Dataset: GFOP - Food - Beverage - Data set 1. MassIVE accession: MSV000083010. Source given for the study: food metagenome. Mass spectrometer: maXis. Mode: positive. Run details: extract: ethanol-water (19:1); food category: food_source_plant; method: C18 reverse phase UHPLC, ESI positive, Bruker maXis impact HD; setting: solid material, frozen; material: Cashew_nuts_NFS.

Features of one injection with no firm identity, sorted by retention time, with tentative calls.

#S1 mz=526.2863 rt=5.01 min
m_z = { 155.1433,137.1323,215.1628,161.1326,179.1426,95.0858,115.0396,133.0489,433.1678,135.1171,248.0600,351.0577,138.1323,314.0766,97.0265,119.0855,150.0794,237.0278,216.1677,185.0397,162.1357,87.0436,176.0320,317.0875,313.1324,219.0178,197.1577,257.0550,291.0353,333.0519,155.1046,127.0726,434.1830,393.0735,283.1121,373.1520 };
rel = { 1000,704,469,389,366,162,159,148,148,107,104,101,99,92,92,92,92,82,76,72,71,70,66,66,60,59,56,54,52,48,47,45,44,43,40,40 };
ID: C23H44NO12+; most likely C23H40O12 as [M+NH4]+. No structure assigned. Confidence 0.78.
Peak assignments: m/z 87.0436 C4H7O2+; m/z 95.0858 C7H11+; m/z 115.0396 C5H7O3+; m/z 119.0855 C9H11+; m/z 133.0489 C5H9O4+; m/z 135.1171 C10H15+; m/z 137.1323 C10H17+; m/z 155.1433 C10H19O+; m/z 161.1326 C12H17+; m/z 179.1426 C12H19O+; m/z 248.0600 C5H14NO10+; m/z 283.1121 C21H15O+

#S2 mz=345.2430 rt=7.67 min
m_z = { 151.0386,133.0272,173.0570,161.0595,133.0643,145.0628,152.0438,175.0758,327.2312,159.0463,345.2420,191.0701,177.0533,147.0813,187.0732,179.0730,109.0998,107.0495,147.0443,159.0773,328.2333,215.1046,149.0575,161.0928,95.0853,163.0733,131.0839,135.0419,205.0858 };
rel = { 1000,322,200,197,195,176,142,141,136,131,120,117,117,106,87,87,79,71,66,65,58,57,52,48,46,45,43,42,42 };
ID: Mass differences fit H2O to 327.2312. By mass alone: 107.0495 C7H7O+. Formula: undetermined. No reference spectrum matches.

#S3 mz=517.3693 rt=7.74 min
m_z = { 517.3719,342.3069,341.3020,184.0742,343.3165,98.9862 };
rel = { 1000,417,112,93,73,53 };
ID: Tentative composition C26H54NaO8+. Another ion of the same compound would help confirm this.

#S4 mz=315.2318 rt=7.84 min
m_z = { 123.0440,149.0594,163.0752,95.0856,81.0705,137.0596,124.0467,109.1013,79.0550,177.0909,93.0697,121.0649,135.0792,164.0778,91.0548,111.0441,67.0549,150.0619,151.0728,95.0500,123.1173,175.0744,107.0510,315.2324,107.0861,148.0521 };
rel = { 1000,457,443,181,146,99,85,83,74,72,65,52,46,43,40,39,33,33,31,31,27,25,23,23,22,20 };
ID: Tentatively 5-(8,11,14-pentadecatrienyl)resorcinol, C=CCC=CCC=CCCCCCCCc1cc(O)cc(O)c1 or a related isomer (C21H30O2, [M+H]+). Class: Phenols. Confidence 0.57.
Candidates for C21H30O2 [M+H]+, with the chance of each: 57% 5-(8,11,14-pentadecatrienyl)resorcinol, C=CCC=CCC=CCCCCCCCc1cc(O)cc(O)c1; 43% other
Peak assignments: m/z 79.0550 C6H7+; m/z 81.0705 C6H9+; m/z 91.0548 C7H7+; m/z 93.0697 C7H9+; m/z 95.0856 C7H11+; m/z 109.1013 C8H13+; m/z 121.0649 C8H9O+; m/z 123.0440 C7H7O2+; m/z 137.0596 C8H9O2+; m/z 149.0594 C9H9O2+; m/z 163.0752 C10H11O2+; m/z 177.0909 C11H13O2+; m/z 315.2324 C21H31O2+ (precursor)

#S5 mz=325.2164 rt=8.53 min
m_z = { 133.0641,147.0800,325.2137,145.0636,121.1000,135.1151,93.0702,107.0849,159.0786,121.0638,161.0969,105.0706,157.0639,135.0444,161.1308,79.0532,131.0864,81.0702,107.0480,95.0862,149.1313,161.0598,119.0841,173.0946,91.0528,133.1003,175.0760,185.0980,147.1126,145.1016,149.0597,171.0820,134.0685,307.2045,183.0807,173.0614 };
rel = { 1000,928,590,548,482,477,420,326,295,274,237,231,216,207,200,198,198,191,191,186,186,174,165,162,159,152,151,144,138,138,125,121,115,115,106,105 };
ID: Mass differences fit H2O to 307.2045. By mass alone: 147.1126 C6H15N2O2+, 145.1016 C11H13+, 107.0849 C8H11+, 93.0702 C7H9+, 81.0702 C6H9+. Formula: undetermined. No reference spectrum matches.

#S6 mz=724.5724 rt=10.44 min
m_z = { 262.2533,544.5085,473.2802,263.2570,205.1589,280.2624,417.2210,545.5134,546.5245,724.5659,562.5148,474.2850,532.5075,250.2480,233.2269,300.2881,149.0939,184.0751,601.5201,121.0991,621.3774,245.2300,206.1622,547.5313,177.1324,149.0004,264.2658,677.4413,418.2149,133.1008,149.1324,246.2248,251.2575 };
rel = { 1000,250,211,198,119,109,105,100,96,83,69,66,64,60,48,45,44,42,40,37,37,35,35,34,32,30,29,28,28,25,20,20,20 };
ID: Tentatively the lipid HexCer 36:3;O2 (C42H77NO8, [M+H]+). Confidence 0.60.
Peak assignments: m/z 184.0751 C12H10NO+; m/z 205.1589 C14H21O+; m/z 233.2269 C17H29+; m/z 262.2533 C18H32N+; m/z 280.2624 C18H34NO+; m/z 300.2881 C18H38NO2+; m/z 532.5075 C35H66NO2+; m/z 544.5085 C36H66NO2+; m/z 546.5245 C36H68NO2+; m/z 601.5201 C39H69O4+; m/z 724.5659 C42H78NO8+ (precursor)

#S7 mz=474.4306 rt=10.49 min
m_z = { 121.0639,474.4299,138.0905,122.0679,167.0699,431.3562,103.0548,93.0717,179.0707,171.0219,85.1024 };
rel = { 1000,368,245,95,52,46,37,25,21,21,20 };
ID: C31H56NO2+; most likely C31H55NO2 as [M+H]+. No structure assigned. Class: Phenols. This scan alone may not settle the call. Confidence 0.90.
Candidates for C31H55NO2 [M+H]+, with the chance of each: 12% CCCCCCCCCCCCCCCCCCCCCCC(=O)NCCc1ccc(O)cc1 (in silico); 88% other
Peak assignments: m/z 121.0639 C8H9O+; m/z 138.0905 C8H12NO+; m/z 474.4299 C31H56NO2+ (precursor)

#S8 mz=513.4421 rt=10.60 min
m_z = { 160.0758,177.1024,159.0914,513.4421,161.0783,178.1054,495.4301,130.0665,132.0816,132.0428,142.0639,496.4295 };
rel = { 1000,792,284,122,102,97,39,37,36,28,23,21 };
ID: [M+H]+ of C33H56N2O2; probably N-[2-(5-hydroxy-1H-indol-3-yl)ethyl]tricosanamide, CCCCCCCCCCCCCCCCCCCCCCC(=O)NCCc1c[nH]c2ccc(O)cc12 or a near isomer. Class: Indoles and derivatives. Confidence 0.73.
Candidates for C33H56N2O2 [M+H]+, with the chance of each: 73% N-[2-(5-hydroxy-1H-indol-3-yl)ethyl]tricosanamide, CCCCCCCCCCCCCCCCCCCCCCC(=O)NCCc1c[nH]c2ccc(O)cc12; 27% other
Peak assignments: m/z 159.0914 C10H11N2+; m/z 160.0758 C10H10NO+; m/z 177.1024 C10H13N2O+; m/z 513.4421 C33H57N2O2+ (precursor)

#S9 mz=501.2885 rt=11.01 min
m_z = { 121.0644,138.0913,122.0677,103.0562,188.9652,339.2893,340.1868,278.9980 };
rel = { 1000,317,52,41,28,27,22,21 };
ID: By mass alone: 138.0913 C8H12NO+. Formula: undetermined. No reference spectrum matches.

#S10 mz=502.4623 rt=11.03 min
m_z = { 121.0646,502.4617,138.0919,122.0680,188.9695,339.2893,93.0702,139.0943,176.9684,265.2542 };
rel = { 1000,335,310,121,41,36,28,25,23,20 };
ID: Tentative formulas, best first: C33H60NO2+ 0.83. The first would be C33H59NO2 as [M+H]+. Under C33H60NO2+: assigned ions: 138.0919 C8H12NO+, 121.0646 C8H9O+. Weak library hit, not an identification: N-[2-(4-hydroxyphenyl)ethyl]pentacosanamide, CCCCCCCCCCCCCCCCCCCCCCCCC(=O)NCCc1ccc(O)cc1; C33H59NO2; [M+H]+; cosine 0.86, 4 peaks.

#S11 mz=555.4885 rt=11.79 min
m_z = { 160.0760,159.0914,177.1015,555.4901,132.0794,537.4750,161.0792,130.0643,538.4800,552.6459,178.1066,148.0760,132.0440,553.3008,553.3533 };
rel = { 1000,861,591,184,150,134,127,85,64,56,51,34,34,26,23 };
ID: [M+H]+ of C36H62N2O2; probably N-[2-(5-hydroxy-1H-indol-3-yl)ethyl]hexacosanamide, CCCCCCCCCCCCCCCCCCCCCCCCCC(=O)NCCc1c[nH]c2ccc(O)cc12 or a near isomer. Class: Indoles and derivatives. Confidence 0.77.
Candidates for C36H62N2O2 [M+H]+, with the chance of each: 77% N-[2-(5-hydroxy-1H-indol-3-yl)ethyl]hexacosanamide, CCCCCCCCCCCCCCCCCCCCCCCCCC(=O)NCCc1c[nH]c2ccc(O)cc12; 23% other
Peak assignments: m/z 130.0643 C9H8N+; m/z 159.0914 C10H11N2+; m/z 160.0760 C10H10NO+; m/z 177.1015 C10H13N2O+; m/z 537.4750 C36H61N2O+ loss of H2O; m/z 555.4901 C36H63N2O2+ (precursor)
